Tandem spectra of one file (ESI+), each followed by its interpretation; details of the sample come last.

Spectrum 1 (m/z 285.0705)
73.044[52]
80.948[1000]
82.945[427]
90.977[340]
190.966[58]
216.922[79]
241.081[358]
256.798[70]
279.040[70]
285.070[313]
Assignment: Likely inorganic or metal-containing ion. Retention time: 3.9 min.

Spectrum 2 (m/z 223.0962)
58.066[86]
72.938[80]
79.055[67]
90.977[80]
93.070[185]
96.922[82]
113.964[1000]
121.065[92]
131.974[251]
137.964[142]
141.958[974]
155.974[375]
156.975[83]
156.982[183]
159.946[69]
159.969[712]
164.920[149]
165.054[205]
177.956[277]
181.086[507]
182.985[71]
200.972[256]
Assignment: Likely formula C12H14O4 ([M+H]+, ion C12H15O4+). Some main peaks are unassigned, so the spectrum may be mixed. Retention time: 3.9 min.

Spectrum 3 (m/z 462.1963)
80.948[90]
128.954[108]
209.117[1000] (C12H17O3+)
210.120[130]
248.730[43]
251.127[794] (C14H19O4+)
252.131[152]
269.138[129] (C14H21O5+)
440.692[48]
Assignment: Best ion formula, uncertain: C20H32NO11+. This scan alone may not settle the call. Retention time: 3.9 min.

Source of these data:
Sample origin: Homo sapiens
MS platform: Q Exactive
Material: blood plasma
Study: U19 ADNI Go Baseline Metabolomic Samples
